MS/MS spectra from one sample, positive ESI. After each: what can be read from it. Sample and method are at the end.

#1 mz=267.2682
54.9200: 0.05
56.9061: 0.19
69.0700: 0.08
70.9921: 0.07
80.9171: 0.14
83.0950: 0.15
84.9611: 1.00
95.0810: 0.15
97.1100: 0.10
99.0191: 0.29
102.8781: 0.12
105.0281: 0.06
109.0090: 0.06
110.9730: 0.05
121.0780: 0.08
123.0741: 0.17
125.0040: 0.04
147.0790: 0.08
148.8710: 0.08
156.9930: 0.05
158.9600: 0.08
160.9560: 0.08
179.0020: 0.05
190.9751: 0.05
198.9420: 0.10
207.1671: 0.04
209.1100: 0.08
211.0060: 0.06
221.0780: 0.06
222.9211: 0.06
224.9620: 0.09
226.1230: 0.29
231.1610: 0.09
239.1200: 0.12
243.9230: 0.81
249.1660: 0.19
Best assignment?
No confident match or formula. Observed at 5.1 min.

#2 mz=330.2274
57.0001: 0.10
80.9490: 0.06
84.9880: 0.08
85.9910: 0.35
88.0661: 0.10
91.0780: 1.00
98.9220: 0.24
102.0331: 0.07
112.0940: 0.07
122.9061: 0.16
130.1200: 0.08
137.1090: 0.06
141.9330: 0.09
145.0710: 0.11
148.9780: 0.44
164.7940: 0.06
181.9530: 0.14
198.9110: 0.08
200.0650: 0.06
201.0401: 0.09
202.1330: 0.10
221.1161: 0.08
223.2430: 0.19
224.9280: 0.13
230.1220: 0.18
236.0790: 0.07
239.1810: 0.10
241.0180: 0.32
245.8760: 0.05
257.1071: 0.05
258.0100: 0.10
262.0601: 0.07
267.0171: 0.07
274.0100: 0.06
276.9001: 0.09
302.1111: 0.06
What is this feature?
Best ion formula, uncertain: C17H32NO5+. Some main peaks are unassigned, so the spectrum may be mixed. Observed at 4.9 min.

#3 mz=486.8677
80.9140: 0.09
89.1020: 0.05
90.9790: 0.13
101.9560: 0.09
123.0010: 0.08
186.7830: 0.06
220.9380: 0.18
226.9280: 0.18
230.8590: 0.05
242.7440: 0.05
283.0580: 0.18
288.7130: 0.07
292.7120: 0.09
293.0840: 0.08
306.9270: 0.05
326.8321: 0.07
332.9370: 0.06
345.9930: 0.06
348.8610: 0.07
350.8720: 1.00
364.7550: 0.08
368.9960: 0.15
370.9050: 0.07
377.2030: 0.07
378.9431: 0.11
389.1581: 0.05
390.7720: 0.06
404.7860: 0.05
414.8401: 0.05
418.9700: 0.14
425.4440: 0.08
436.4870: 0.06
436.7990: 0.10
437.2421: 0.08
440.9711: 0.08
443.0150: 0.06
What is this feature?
Reads as inorganic or metal-containing ion. Confidence 0.65. Observed at 4.9 min.

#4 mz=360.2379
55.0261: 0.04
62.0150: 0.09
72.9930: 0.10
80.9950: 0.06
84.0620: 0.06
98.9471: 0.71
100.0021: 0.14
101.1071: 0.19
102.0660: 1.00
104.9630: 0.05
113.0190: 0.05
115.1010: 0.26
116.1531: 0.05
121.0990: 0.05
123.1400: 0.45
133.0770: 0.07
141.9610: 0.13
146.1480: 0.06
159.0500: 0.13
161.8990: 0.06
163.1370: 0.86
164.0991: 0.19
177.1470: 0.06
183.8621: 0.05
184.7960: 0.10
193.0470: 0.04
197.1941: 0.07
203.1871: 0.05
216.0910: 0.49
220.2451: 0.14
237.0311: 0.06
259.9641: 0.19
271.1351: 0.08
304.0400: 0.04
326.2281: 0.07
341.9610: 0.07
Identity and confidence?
Unassigned. Observed at 5.0 min.

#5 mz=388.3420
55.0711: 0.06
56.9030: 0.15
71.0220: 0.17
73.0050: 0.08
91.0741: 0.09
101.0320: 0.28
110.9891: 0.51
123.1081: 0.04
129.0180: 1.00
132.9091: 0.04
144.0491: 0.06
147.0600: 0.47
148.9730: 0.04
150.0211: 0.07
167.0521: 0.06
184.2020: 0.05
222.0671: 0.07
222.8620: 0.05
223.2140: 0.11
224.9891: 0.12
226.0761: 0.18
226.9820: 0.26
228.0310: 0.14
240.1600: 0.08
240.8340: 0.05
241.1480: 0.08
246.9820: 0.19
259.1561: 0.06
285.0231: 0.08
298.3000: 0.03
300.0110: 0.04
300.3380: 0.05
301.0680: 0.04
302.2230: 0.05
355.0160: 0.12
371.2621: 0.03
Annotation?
Best ion formula, uncertain: C22H46NO4+. Some main peaks are unassigned, so the spectrum may be mixed. Observed at 5.0 min.

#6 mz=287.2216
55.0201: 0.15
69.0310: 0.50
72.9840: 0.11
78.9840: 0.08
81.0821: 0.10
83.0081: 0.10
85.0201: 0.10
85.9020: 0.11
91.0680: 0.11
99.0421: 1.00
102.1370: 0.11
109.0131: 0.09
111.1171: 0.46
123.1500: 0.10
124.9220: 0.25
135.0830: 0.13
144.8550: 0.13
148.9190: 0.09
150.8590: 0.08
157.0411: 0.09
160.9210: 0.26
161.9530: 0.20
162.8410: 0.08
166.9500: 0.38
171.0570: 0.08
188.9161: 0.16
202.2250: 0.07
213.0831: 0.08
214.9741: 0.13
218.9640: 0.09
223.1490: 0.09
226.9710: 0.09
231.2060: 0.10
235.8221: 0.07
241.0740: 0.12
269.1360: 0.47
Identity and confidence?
Best ion formula, uncertain: C16H31O4+. Some main peaks are unassigned, so the spectrum may be mixed. Observed at 5.0 min.

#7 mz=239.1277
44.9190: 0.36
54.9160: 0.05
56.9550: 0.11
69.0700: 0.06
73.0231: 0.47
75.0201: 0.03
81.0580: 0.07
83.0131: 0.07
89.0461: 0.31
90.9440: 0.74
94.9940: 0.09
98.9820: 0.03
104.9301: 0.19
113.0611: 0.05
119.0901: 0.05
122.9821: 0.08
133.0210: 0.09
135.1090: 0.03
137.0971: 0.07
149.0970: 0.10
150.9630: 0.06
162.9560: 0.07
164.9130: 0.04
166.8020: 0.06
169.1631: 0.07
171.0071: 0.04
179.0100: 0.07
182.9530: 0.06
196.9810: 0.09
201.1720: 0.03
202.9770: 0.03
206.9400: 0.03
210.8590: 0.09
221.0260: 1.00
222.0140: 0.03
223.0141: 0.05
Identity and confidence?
Unknown. Observed at 5.0 min.

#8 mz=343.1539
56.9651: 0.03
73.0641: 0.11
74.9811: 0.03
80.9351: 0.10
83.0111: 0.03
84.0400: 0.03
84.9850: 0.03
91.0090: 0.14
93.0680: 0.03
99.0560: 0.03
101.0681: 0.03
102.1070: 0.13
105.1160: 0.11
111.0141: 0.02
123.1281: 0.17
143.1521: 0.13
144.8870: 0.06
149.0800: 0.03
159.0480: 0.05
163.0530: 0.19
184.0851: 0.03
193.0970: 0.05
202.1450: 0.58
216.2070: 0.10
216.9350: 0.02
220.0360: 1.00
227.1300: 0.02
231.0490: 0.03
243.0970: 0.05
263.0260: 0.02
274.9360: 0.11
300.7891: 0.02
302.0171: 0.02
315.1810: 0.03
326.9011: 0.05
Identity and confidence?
Best ion formula, uncertain: C20H23O5+. Observed at 5.0 min.

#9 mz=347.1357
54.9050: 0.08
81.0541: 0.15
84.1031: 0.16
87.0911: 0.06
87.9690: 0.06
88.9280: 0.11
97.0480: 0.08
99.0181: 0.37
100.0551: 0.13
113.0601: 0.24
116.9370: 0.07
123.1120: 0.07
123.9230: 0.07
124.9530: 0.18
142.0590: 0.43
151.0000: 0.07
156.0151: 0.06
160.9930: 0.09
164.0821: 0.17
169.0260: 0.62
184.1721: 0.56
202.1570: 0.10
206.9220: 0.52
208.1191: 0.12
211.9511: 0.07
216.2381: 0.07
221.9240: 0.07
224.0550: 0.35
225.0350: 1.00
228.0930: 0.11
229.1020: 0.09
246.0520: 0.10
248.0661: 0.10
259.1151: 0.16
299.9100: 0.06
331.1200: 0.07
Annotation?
Not annotated. Observed at 5.1 min.

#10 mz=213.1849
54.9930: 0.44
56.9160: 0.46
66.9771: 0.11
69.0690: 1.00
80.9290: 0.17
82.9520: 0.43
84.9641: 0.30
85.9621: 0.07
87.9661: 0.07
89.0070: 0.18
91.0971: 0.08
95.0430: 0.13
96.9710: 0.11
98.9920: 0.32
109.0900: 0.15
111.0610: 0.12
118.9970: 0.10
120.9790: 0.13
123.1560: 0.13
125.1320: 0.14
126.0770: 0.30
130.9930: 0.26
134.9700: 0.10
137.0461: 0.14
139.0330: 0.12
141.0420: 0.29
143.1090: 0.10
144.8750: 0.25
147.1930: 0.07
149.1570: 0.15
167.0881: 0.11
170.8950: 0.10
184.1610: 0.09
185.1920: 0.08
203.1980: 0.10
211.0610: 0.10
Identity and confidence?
Composition C13H25O2+; not identified further. Observed at 4.9 min.

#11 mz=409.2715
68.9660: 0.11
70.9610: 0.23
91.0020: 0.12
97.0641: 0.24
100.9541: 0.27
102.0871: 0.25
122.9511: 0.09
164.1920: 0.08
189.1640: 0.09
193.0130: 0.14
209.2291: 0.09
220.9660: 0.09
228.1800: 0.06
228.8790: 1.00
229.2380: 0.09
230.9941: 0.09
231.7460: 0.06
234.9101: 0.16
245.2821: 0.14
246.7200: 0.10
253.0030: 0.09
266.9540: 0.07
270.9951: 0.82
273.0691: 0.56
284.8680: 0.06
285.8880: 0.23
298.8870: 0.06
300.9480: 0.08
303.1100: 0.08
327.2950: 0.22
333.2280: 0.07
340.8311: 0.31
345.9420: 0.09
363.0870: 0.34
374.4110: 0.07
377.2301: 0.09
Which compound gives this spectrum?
Best ion formula, uncertain: C22H42KO4+. Another ion of the same compound would help confirm this. Some main peaks are unassigned, so the spectrum may be mixed. Observed at 4.9 min.

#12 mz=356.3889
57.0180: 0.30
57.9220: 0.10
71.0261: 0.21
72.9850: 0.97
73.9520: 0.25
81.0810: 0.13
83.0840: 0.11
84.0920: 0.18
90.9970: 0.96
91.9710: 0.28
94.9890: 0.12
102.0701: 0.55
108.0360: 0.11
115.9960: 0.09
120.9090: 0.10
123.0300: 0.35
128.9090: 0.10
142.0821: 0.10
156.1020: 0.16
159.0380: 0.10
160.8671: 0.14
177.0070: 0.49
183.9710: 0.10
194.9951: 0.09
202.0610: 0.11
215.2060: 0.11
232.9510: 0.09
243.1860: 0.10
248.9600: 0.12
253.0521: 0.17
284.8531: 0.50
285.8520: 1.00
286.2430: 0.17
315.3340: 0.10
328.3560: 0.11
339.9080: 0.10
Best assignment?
Neutral losses: C2H4 to 328.3560. Observed at 5.1 min.

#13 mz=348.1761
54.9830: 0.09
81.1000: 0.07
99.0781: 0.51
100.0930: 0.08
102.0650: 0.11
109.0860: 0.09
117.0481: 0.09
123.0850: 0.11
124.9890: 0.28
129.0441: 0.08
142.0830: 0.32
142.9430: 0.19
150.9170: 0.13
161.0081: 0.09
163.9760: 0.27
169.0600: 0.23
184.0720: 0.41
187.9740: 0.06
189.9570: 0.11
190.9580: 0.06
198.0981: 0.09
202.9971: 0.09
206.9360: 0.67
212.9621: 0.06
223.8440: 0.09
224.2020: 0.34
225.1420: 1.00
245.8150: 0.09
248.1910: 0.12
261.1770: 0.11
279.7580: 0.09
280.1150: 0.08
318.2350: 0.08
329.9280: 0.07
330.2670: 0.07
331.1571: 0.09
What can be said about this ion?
Unassigned. Observed at 5.0 min.

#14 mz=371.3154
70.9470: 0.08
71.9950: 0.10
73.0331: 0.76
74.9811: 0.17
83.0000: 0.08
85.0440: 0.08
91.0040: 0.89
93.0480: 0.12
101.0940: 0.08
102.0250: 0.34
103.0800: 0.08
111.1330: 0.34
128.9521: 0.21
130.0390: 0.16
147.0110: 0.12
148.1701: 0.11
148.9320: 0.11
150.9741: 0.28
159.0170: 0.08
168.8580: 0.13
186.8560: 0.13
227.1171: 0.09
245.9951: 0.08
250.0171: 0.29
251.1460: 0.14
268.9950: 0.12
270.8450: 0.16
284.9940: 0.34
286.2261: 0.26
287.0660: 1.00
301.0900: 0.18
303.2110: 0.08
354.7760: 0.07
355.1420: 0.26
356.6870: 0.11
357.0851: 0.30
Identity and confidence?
Best ion formula, uncertain: C22H43O4+. Another ion of the same compound would help confirm this. Some main peaks are unassigned, so the spectrum may be mixed. Observed at 5.0 min.

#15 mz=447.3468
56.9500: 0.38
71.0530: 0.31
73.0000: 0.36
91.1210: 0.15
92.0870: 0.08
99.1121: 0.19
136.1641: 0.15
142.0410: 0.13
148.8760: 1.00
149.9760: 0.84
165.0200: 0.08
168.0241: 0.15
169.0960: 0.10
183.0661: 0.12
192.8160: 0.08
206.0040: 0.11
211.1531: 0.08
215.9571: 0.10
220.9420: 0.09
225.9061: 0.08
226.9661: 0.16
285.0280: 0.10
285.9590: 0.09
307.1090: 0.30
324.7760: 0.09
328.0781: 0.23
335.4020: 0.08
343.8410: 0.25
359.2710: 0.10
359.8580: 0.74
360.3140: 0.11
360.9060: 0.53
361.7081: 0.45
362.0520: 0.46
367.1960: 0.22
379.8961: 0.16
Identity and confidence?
Best ion formula, uncertain: C28H47O4+. Some main peaks are unassigned, so the spectrum may be mixed. Observed at 5.1 min.

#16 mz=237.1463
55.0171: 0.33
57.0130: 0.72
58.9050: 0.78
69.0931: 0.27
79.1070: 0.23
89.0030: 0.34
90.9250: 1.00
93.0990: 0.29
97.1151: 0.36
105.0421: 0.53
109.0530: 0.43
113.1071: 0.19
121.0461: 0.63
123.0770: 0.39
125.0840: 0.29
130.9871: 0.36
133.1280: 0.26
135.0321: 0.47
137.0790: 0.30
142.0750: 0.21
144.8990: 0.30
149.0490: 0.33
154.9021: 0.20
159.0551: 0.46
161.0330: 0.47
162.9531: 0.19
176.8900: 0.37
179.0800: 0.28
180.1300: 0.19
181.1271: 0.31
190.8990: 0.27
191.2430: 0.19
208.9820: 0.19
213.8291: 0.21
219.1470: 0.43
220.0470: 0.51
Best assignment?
Unassigned. Observed at 5.0 min.

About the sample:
Organism: Homo sapiens
MS platform: Orbitrap Eclipse
Method: MS/MS in quadrupole linear ion trap
Material: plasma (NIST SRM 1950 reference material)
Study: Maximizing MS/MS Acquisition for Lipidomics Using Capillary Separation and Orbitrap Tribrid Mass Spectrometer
